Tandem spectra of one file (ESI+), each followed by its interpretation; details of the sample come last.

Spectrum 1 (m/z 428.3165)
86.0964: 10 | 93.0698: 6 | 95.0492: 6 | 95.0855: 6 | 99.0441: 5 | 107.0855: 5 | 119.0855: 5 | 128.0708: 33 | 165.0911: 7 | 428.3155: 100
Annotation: Best ion formula, uncertain: C27H42NO3+. Observed at 3.5 min.
Assigned peaks: 86.0964 C5H12N+ | 93.0698 C7H9+ | 95.0492 C6H7O+ | 95.0855 C7H11+ | 99.0441 C5H7O2+ | 107.0855 C8H11+ | 119.0855 C9H11+ | 128.0708 C6H10NO2+ | 165.0911 C10H13O2+ | 428.3155 C27H42NO3+ precursor

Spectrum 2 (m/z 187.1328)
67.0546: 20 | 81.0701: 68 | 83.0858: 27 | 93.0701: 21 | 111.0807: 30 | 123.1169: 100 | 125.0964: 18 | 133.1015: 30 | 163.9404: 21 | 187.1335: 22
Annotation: Ion C10H19O3+, likely [M+H]+ of C10H18O3; structure open. Observed at 3.5 min.
Assigned peaks: 67.0546 C5H7+ | 81.0701 C6H9+ | 83.0858 C6H11+ | 93.0701 C7H9+ | 111.0807 C7H11O+ | 123.1169 C9H15+ | 125.0964 C8H13O+ | 133.1015 C10H13+ | 187.1335 C10H19O3+ precursor
Chance of each structure for C10H18O3 [M+H]+: Epomediol, CC1(C)OC2(C)C(O)CC1CC2O (0.08) | Cyclobutyrol, CCC(C(=O)O)C1(O)CCCCC1 (0.03) | other (0.89)

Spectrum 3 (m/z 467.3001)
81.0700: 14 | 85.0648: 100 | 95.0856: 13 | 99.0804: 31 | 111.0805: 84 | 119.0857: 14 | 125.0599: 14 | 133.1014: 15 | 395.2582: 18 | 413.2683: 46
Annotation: Ion C26H43O7+, likely [M+H]+ of C26H42O7; structure open. Observed at 3.6 min.
Assigned peaks: 81.0700 C6H9+ | 85.0648 C5H9O+ | 95.0856 C7H11+ | 99.0804 C6H11O+ | 111.0805 C7H11O+ | 119.0857 C9H11+ | 125.0599 C7H9O2+ | 133.1014 C10H13+ | 395.2582 C26H35O3+ | 413.2683 C26H37O4+

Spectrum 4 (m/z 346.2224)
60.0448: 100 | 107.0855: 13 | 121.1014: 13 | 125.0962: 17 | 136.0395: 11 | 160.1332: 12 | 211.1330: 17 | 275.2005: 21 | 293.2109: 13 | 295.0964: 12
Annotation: Best ion formula, uncertain: C17H32NO6+. This scan alone may not settle the call. Observed at 3.3 min.
Assigned peaks: 107.0855 C8H11+ | 121.1014 C9H13+ | 125.0962 C8H13O+ | 160.1332 C8H18NO2+ | 211.1330 C12H19O3+

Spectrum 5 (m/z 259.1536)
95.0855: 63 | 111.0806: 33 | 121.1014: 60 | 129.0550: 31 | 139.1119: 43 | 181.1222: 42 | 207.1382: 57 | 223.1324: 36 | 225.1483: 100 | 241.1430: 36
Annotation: Ion C13H23O5+, likely [M+H]+ of C13H22O5; structure open. Observed at 3.2 min.
Assigned peaks: 95.0855 C7H11+ | 111.0806 C7H11O+ | 121.1014 C9H13+ | 129.0550 C6H9O3+ | 139.1119 C9H15O+ | 181.1222 C11H17O2+ | 223.1324 C13H19O3+ | 241.1430 C13H21O4+
Chance of each structure for C13H22O5 [M+H]+: 10-(oxiran-2-ylmethoxy)-10-oxodecanoic acid, O=C(O)CCCCCCCCC(=O)OCC1CO1 (0.09) | O=C1CCCCCCCCC(=O)OCC(O)CO1 (in silico) (0.03) | other (0.88)

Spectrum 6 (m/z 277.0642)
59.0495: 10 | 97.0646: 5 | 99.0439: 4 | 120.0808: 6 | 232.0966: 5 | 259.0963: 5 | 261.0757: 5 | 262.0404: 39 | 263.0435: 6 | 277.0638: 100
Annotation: Candidate ion formulas, none certain: C13H13N2O3S+ (68% of fragment height). If right, neutral C13H12N2O3S, [M+H]+. Assuming C13H13N2O3S+: assigned ions: 120.0808 C8H10N+, 99.0439 C5H7O2+, 97.0646 C6H9O+, 59.0495 C3H7O+. Observed at 2.8 min.

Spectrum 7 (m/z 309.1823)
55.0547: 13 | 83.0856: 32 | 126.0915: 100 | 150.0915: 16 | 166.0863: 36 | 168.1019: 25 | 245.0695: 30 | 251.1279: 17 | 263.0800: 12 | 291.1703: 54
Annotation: Low-mass fragments fit 150.0915 C9H12NO+, 126.0915 C7H12NO+, 83.0856 C6H11+, 55.0547 C4H7+. Observed at 3.1 min.

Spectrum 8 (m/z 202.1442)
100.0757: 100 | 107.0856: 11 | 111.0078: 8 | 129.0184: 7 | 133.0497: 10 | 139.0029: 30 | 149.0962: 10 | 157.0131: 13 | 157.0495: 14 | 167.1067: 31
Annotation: Best ion formula, uncertain: C10H20NO3+. Observed at 2.7 min.
Assigned peaks: 107.0856 C8H11+ | 149.0962 C10H13O+ | 167.1067 C10H15O2+

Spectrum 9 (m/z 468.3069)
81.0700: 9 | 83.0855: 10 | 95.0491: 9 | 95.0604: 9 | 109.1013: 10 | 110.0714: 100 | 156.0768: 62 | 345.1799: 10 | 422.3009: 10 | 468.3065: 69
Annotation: Ion C24H42N3O6+, likely [M+H]+ of C24H41N3O6; structure open. Likely class: Carboxylic acids and derivatives. Observed at 3.3 min.
Assigned peaks: 81.0700 C6H9+ | 83.0855 C6H11+ | 95.0491 C6H7O+ | 95.0604 C5H7N2+ | 109.1013 C8H13+ | 110.0714 C5H8N3+ | 156.0768 C6H10N3O2+ | 422.3009 C23H40N3O4+ | 468.3065 C24H42N3O6+ precursor
Chance of each structure for C24H41N3O6 [M+H]+: CCCCCCCCC1OOC(CCCCCCCC(=O)NC(Cc2cnc[nH]2)C(=O)O)O1 (in silico) (0.11) | other (0.89)

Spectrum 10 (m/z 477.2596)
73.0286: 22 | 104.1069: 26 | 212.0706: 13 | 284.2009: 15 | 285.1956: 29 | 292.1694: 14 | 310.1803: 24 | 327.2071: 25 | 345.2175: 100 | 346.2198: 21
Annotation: Ion C25H37N2O7+, likely [M+H]+ of C25H36N2O7; structure open. Observed at 3.7 min.
Assigned peaks: 73.0286 C3H5O2+ | 104.1069 C5H14NO+ | 212.0706 C13H10NO2+ | 284.2009 C19H26NO+ | 285.1956 C18H25N2O+ | 310.1803 C20H24NO2+ | 327.2071 C20H27N2O2+ | 345.2175 C20H29N2O3+

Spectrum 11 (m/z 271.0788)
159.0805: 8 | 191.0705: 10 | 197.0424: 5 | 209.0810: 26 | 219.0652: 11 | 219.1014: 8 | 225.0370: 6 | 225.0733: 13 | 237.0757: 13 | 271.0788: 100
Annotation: Best ion formula, uncertain: C10H16NaO7+. This scan alone may not settle the call. Observed at 2.7 min.

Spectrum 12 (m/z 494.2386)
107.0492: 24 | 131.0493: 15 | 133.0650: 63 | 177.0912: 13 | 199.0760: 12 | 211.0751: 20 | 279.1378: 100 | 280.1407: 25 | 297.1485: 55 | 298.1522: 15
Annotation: Ion C25H36NO9+, likely [M+NH4]+ of C25H32O9; structure open. Observed at 2.9 min.
Assigned peaks: 107.0492 C7H7O+ | 131.0493 C9H7O+ | 133.0650 C9H9O+ | 177.0912 C11H13O2+ | 199.0760 C13H11O2+ | 211.0751 C14H11O2+ | 297.1485 C19H21O3+
Chance of each structure for C25H32O9 [M+NH4]+: OCC1OC(Oc2ccc3cc2Oc2ccc(cc2)CCC(O)CC(O)CC3)C(O)C(O)C1O (in silico) (0.10) | other (0.90)

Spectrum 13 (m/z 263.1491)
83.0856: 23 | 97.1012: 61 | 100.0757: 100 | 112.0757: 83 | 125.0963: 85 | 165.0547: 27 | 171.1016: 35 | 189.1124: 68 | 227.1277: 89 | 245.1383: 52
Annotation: Mass differences fit H2O to 245.1383, 2 H2O to 227.1277, C6H12O6 to 83.0856. Low-mass fragments fit 171.1016 C9H15O3+, 125.0963 C8H13O+, 112.0757 C6H10NO+, 100.0757 C5H10NO+, 97.1012 C7H13+, 83.0856 C6H11+. Observed at 3.0 min.

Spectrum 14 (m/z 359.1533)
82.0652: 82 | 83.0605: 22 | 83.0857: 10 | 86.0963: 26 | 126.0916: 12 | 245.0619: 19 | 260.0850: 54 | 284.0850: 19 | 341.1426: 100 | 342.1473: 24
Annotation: Mass differences fit H2O to 341.1426. Candidate ion formulas, none certain: C18H23N4O2S+ (91% of fragment height). If right, neutral C18H22N4O2S, [M+H]+. Assuming C18H23N4O2S+: main product ions: 341.1426 C18H21N4OS+, 284.0850 C15H14N3OS+, 260.0850 C13H14N3OS+, 126.0916 C7H12NO+, 86.0963 C5H12N+, 83.0857 C6H11+, 83.0605 C4H7N2+, 82.0652 C5H8N+. Observed at 3.0 min.

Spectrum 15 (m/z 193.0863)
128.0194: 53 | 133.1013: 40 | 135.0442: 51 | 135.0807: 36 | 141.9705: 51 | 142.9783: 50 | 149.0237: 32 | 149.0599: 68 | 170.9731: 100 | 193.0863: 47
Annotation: Low-mass fragments fit 135.0807 C9H11O+, 133.1013 C10H13+. Observed at 2.8 min.

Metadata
Sample origin: Homo sapiens
Acquired on: Q Exactive
Clinical group: schizophrenia
Material: stool
Method: positive mode, Q Exactive
Dataset: Schizophrenia and aging study
